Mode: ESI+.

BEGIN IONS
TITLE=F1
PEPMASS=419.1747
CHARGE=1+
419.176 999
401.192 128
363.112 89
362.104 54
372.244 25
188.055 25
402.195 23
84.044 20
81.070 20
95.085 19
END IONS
Mass differences fit C4H8 to 363.112. By mass alone: 95.085 C7H11+, 84.044 C4H6NO+, 81.070 C6H9+. Commonly read as 84.044 (glutamate or glutamine fragment), though other structures fit. No confident formula. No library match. RT = 5.0 min

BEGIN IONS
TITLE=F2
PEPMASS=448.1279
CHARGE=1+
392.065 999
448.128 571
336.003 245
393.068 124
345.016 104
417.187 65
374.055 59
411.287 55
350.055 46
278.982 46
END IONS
Reads as metal adduct ion. RT = 5.0 min

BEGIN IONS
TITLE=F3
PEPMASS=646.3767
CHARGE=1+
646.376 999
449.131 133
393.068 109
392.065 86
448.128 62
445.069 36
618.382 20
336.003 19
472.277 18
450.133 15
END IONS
Likely formula C31H53N5O8 ([M+Na]+, ion C31H53N5NaO8+). RT = 5.0 min

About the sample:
Mass spectrometer: Q Exactive
Method: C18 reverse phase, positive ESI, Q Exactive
Run type: pooled QC
Data set: Chemical and Genetic Fungal Diversity
Accession: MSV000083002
